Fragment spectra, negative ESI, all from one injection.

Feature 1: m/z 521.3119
61.9882=0.05
78.9591=0.12
167.1082=0.07 (C10H15O2-)
171.1027=0.11 (C9H15O3-)
185.1183=1.00 (C10H17O3-)
191.0559=0.19 (C7H11O6-)
201.1128=0.05 (C10H17O4-)
229.1077=0.08 (C11H17O5-)
247.2062=0.06
291.1965=0.57 (C18H27O3-)
292.1998=0.05
309.2070=0.65 (C18H29O4-)
459.3126=0.09 (C28H43O5- loss of CH2O3)
521.3101=0.06 (C29H45O8- precursor)
Annotation: Likely formula C29H46O8 ([M-H]-, ion C29H45O8-). CE 27.5.

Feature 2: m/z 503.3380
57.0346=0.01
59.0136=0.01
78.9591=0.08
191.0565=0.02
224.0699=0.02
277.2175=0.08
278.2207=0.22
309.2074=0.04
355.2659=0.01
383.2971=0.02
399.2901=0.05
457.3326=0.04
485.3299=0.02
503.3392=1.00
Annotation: Composition C30H47O6-; not identified further. CE 27.5.

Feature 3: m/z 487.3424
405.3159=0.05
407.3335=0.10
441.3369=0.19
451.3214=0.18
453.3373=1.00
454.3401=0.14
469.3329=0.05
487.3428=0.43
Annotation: Composition C30H47O5-; not identified further. CE 27.5.

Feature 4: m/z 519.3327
57.0343=0.02 (C3H5O-)
59.0138=0.03 (C2H3O2-)
78.9591=0.03
151.1124=0.01 (C10H15O-)
152.9956=0.04
209.1181=0.02 (C12H17O3-)
305.1769=0.02 (C18H25O4-)
323.1874=0.01 (C18H27O5-)
429.3384=0.01 (C28H45O3- loss of C2H2O4)
457.3324=0.02 (C29H45O4- loss of CH2O3)
473.3263=0.01
475.3406=0.04
501.3247=0.04 (C30H45O6- loss of H2O)
519.3323=1.00 (C30H47O7- precursor)
Annotation: Composition C30H47O7-; not identified further. CE 27.5.

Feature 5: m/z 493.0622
59.0138=0.05 (C2H3O2-)
107.0139=0.10
109.0295=0.17 (C6H5O2-)
125.0245=0.09 (C6H5O3-)
137.0244=0.18 (C7H5O3-)
151.0036=0.35
163.0038=0.04
169.0142=0.09 (C7H5O5-)
178.9986=0.24
271.0251=0.05
299.0193=0.04
317.0300=1.00 (C15H9O8-)
318.0333=0.07
493.0555=0.12
Annotation: Tentatively Myricetin 3-glucuronide, O=C(O)C1OC(Oc2c(-c3cc(O)c(O)c(O)c3)oc3cc(O)cc(O)c3c2=O)C(O)C(O)C1O or a related isomer (C21H18O14, [M-H]-). CE 27.5.
Chance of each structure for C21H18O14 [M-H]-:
Myricetin 3-glucuronide, O=C(O)C1OC(Oc2c(-c3cc(O)c(O)c(O)c3)oc3cc(O)cc(O)c3c2=O)C(O)C(O)C1O 11%
other 89%

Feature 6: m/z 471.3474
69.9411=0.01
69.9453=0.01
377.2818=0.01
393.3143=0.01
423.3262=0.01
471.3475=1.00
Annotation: Composition C30H47O4-; not identified further. CE 27.5.

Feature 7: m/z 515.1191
85.0295=0.07 (C4H5O2-)
93.0347=0.08 (C6H5O-)
134.0371=0.05
135.0452=0.67 (C8H7O2- (piece *C=Cc1ccc(O)c(O)c1))
161.0241=0.07 (C9H5O3- (piece *C(=O)C=Cc1ccc(O)c(O)c1))
173.0454=0.29 (C7H9O5-)
179.0349=0.53 (C9H7O4- caffeate)
191.0560=1.00 (C7H11O6- quinate)
192.0590=0.05
353.0875=0.73 (C16H17O9-)
354.0899=0.06
Annotation: [M-H]- of C25H24O12, probably 3,4-di-O-caffeoylquinic acid, O=C(C=Cc1ccc(O)c(O)c1)OC1CC(O)(C(=O)O)CC(O)C1OC(=O)C=Cc1ccc(O)c(O)c1. CE 27.5.
Chance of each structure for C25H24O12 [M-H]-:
3,4-di-O-caffeoylquinic acid, O=C(C=Cc1ccc(O)c(O)c1)OC1CC(O)(C(=O)O)CC(O)C1OC(=O)C=Cc1ccc(O)c(O)c1 77%
Isochlorogenic acid A, O=C(C=Cc1ccc(O)c(O)c1)OC1CC(O)(C(=O)O)CC(OC(=O)C=Cc2ccc(O)c(O)c2)C1O 5%
other 18%

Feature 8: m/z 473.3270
57.0345=0.03 (C3H5O-)
59.0138=0.01 (C2H3O2-)
73.0294=0.02 (C3H5O2-)
189.1283=0.04 (C13H17O-)
191.1440=0.06 (C13H19O-)
392.2722=0.02 (C27H36O2-•)
407.2963=0.04 (C28H39O2- loss of CH6O3)
409.3107=0.04 (C28H41O2- loss of CH2O2 + H2O)
421.3119=0.01
423.2900=0.02 (C28H39O3- loss of CH6O2)
439.3221=0.13
440.3255=0.03
455.3153=0.03
473.3269=1.00 (C29H45O5- precursor)
Annotation: Likely formula C29H46O5 ([M-H]-, ion C29H45O5-). CE 27.5.

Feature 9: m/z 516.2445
59.0138=0.07 (C2H3O2-)
61.9883=1.00
191.0560=0.37 (C7H11O6-)
199.0761=0.05 (C13H11O2-)
211.0762=0.04 (C14H11O2-)
Annotation: Tentative composition C24H38NO11-. CE 27.5.

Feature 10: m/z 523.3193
197.1187=0.08 (C11H17O3-)
216.9793=0.08
335.0273=0.08
457.5458=0.08
487.3433=1.00 (C30H47O5- loss of HCl)
488.3456=0.11
494.9115=0.08
Annotation: Tentatively Asiatic Acid, CC1CCC2(C(=O)O)CCC3(C)C(=CCC4C5(C)CC(O)C(O)C(C)(CO)C5CCC43C)C2C1C (C30H48O5, [M+Cl]-). CE 27.5.
Chance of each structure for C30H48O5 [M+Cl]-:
Asiatic Acid, CC1CCC2(C(=O)O)CCC3(C)C(=CCC4C5(C)CC(O)C(O)C(C)(CO)C5CCC43C)C2C1C 61%
euscaphic acid, CC1CCC2(C(=O)O)CCC3(C)C(=CCC4C5(C)CC(O)C(O)C(C)(C)C5CCC43C)C2C1(C)O 8%
bayogenin, CC1(C)CCC2(C(=O)O)CCC3(C)C(=CCC4C5(C)CC(O)C(O)C(C)(CO)C5CCC43C)C2C1 6%
other 25%

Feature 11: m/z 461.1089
59.0138=0.26 (C2H3O2-)
71.0138=0.27 (C3H3O2-)
89.0244=0.33 (C3H5O3-)
123.0089=0.09
124.0166=0.25 (C6H4O3-•)
125.0245=0.73 (C6H5O3-)
131.0349=0.07 (C5H7O4-)
149.0454=0.10 (C5H9O5-)
149.9958=0.42
167.1077=0.44 (C10H15O2-)
168.0064=0.70 (C7H4O5-•)
169.0141=0.10 (C7H5O5-)
293.0875=0.07
461.1089=1.00 (C22H21O11- precursor)
Annotation: [M-H]- of C22H22O11; probably O=C(C=Cc1ccccc1)OCC1OC(OC(=O)c2cc(O)c(O)c(O)c2)C(O)C(O)C1O or a near isomer. CE 27.5.
Chance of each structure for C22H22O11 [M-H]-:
2-Cinnamoyl-1-galloylglucose, O=C(C=Cc1ccccc1)OC1C(OC(=O)c2cc(O)c(O)c(O)c2)OC(CO)C(O)C1O 25%
O=C(C=Cc1ccccc1)OCC1OC(OC(=O)c2cc(O)c(O)c(O)c2)C(O)C(O)C1O 6%
other 69%

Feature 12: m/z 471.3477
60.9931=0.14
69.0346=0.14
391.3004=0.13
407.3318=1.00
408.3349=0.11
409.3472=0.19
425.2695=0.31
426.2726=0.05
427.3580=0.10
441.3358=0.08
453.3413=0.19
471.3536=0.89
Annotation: Losses from the precursor: CO2 to 427.3580, CH2O2 + H2O to 407.3318. By mass alone: 69.0346 C4H5O-. No confident formula. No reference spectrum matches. CE 27.5.

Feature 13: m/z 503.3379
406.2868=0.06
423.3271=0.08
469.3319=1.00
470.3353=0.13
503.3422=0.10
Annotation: Composition C30H47O6-; not identified further. CE 27.5.

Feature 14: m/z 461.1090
124.0166=0.05
125.0245=0.79 (C6H5O3-)
147.0451=0.05 (C9H7O2-)
168.0064=0.08
169.0142=1.00 (C7H5O5-)
170.0176=0.04
461.1085=0.47 (C22H21O11- precursor)
Annotation: [M-H]- of C22H22O11; probably O=C(C=Cc1ccccc1)OCC1OC(OC(=O)c2cc(O)c(O)c(O)c2)C(O)C(O)C1O or a near isomer. CE 27.5.

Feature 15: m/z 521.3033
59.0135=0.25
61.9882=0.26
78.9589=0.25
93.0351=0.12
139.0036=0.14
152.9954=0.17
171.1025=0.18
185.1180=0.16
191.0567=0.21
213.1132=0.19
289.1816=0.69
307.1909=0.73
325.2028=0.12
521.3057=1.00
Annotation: By mass alone: 93.0351 C6H5O-, 59.0135 C2H3O2-. No confident formula. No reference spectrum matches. CE 27.5.

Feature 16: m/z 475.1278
70.9961=0.08 (C3H3S-)
120.9967=0.14 (C3H5O3S-)
123.0086=0.09
138.0322=0.34 (C7H6O3-•)
153.0557=0.79 (C8H9O3-)
161.0243=0.14 (C9H5O3-)
169.0143=0.07 (C7H5O5-)
176.0478=0.26 (C10H8O3-•)
191.0713=0.32 (C11H11O3-)
209.0276=0.09 (C10H9O3S-)
225.0589=1.00 (C11H13O3S-)
313.0750=0.10 (C14H17O6S-)
387.1111=0.19
475.1272=0.15 (C20H27O11S- precursor)
Annotation: Likely formula C20H28O11S ([M-H]-, ion C20H27O11S-). CE 27.5.

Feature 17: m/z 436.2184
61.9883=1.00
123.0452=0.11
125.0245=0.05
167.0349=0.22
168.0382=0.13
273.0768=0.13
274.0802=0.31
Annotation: By mass alone: 125.0245 C6H5O3-, 123.0452 C7H7O2-. No confident formula. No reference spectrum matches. CE 27.5.

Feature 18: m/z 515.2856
59.0138=0.37 (C2H3O2-)
71.0138=0.94 (C3H3O2-)
73.0294=0.34 (C3H5O2-)
83.0137=0.11 (C4H3O2-)
85.0295=0.40 (C4H5O2-)
89.0244=0.30 (C3H5O3-)
99.0088=0.22 (C4H3O3-)
101.0244=0.55 (C4H5O3-)
113.0245=0.31 (C5H5O3-)
131.0350=0.09 (C5H7O4-)
161.0455=0.57 (C6H9O5-)
191.0561=0.18 (C7H11O6-)
383.2436=0.28 (C21H35O6-)
515.2866=1.00 (C26H43O10- precursor)
Annotation: Likely formula C26H44O10 ([M-H]-, ion C26H43O10-). CE 27.5.
Chance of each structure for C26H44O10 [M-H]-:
CC1CCC(C(C)(C)OC2OC(COC3OCC(O)C(O)C3O)C(O)C(O)C2O)CC2=C1CCC2C 10%
other 90%

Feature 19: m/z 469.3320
393.3142=0.01
423.3281=0.01 (C29H43O2- loss of CH2O2)
469.3318=1.00 (C30H45O4- precursor)
Annotation: Composition C30H45O4-; not identified further. CE 27.5.

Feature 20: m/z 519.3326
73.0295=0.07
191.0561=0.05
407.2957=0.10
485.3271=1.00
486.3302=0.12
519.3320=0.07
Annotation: Composition C30H47O7-; not identified further. CE 27.5.

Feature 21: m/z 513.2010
71.0138=0.05 (C3H3O2-)
78.9859=0.05 (CH3O2S-)
79.9573=0.07
80.9651=0.51 (HO3S-)
94.9808=0.12 (CH3O3S-)
122.9760=0.04 (C2H3O4S-)
125.0244=0.04 (C6H5O3-)
134.9758=0.04 (C3H3O4S-)
148.9914=0.05 (C4H5O4S-)
152.9863=0.07 (C3H5O5S-)
164.9863=0.11 (C4H5O5S-)
206.9967=0.03 (C6H7O6S-)
225.0074=0.18 (C6H9O7S-)
513.2007=1.00 (C21H37O12S- precursor)
Annotation: Tentatively the lipid SQDG 12:0 (C21H38O12S, [M-H]-). CE 27.5.

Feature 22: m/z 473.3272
59.0139=0.02 (C2H3O2-)
61.9883=0.01
407.2966=0.01 (C28H39O2- loss of CH6O3)
411.2936=0.01
413.2693=0.02 (C26H37O4- loss of C3H8O)
414.2750=0.01
425.2696=0.02 (C27H37O4- loss of C2H8O)
429.3039=0.01
441.2677=0.01
473.3295=1.00 (C29H45O5- precursor)
Annotation: Tentative composition C29H45O5-. CE 27.5.

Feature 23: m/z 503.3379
60.9931=0.33 (CHO3-)
78.9591=0.12
97.0659=0.10 (C6H9O-)
245.0426=0.14
278.2206=0.10
309.2073=0.22 (C18H29O4-)
406.2875=0.36 (C28H38O2-•)
421.3103=0.14
423.3267=0.47 (C29H43O2- loss of CH4O4)
425.3416=0.15
457.3327=0.23 (C29H45O4- loss of CH2O2)
469.3322=1.00
470.3330=0.15
503.3396=0.73 (C30H47O6- precursor)
Annotation: Composition C30H47O6-; not identified further. CE 27.5.

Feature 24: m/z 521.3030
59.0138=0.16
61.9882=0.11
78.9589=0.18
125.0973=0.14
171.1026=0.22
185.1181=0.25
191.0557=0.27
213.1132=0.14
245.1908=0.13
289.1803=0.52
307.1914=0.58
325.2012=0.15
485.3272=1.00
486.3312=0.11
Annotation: Losses from the precursor: HCl to 485.3272. By mass alone: 125.0973 C8H13O-, 59.0138 C2H3O2-. No confident formula. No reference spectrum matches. CE 27.5.

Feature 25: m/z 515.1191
85.0294=0.06 (C4H5O2-)
93.0346=0.12 (C6H5O-)
135.0452=0.40 (C8H7O2- (piece *C=Cc1ccc(O)c(O)c1))
161.0243=0.06 (C9H5O3- (piece *C(=O)C=Cc1ccc(O)c(O)c1))
173.0454=0.45 (C7H9O5-)
179.0349=0.39 (C9H7O4- caffeate)
191.0560=1.00 (C7H11O6- quinate)
353.0875=0.62 (C16H17O9-)
354.0908=0.04
Annotation: [M-H]- of C25H24O12, probably 3,4-di-O-caffeoylquinic acid, O=C(C=Cc1ccc(O)c(O)c1)OC1CC(O)(C(=O)O)CC(O)C1OC(=O)C=Cc1ccc(O)c(O)c1. Class: Organooxygen compounds. CE 27.5.
Chance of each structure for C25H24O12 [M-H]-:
3,4-di-O-caffeoylquinic acid, O=C(C=Cc1ccc(O)c(O)c1)OC1CC(O)(C(=O)O)CC(O)C1OC(=O)C=Cc1ccc(O)c(O)c1 77%
Isochlorogenic acid A, O=C(C=Cc1ccc(O)c(O)c1)OC1CC(O)(C(=O)O)CC(OC(=O)C=Cc2ccc(O)c(O)c2)C1O 5%
other 18%

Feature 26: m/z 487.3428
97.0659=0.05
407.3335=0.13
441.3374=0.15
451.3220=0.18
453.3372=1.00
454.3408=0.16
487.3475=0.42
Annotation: Composition C30H47O5-; not identified further. CE 27.5.

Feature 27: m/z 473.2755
59.0138=0.45 (C2H3O2-)
71.0138=0.28 (C3H3O2-)
72.9930=0.03 (C2HO3-)
83.0138=0.02 (C4H3O2-)
85.0295=0.05 (C4H5O2-)
89.0244=0.22 (C3H5O3-)
96.9601=0.18
101.0244=0.14 (C4H5O3-)
113.0244=0.09 (C5H5O3-)
119.0351=0.09 (C4H7O4-)
183.1390=0.07 (C11H19O2-)
275.2009=0.03
293.2123=0.21 (C18H29O3-)
473.2752=1.00 (C24H41O9- precursor)
Annotation: Likely formula C24H42O9 ([M-H]-, ion C24H41O9-). CE 27.5.

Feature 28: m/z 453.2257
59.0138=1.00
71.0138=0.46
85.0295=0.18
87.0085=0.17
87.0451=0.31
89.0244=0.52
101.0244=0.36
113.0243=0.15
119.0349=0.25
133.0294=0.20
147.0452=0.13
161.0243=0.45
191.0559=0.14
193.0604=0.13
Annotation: By mass alone: 113.0243 C5H5O3-, 101.0244 C4H5O3-, 89.0244 C3H5O3-, 87.0451 C4H7O2-, 87.0085 C3H3O3-, 85.0295 C4H5O2-, 71.0138 C3H3O2-, 59.0138 C2H3O2-. Candidate ion formulas, none certain: C22H33N2O8- (score 0.10, explains 96%). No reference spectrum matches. CE 27.5.

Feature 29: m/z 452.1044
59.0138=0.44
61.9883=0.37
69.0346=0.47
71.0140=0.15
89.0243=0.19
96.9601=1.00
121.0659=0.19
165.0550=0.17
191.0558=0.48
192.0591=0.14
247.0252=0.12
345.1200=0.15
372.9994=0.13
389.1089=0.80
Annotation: By mass alone: 121.0659 C8H9O-, 89.0243 C3H5O3-, 71.0140 C3H3O2-, 69.0346 C4H5O-, 59.0138 C2H3O2-. No confident formula. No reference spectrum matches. CE 27.5.

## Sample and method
Study organism: Nyssa sinensis
Acquired on: Q Exactive
Dataset: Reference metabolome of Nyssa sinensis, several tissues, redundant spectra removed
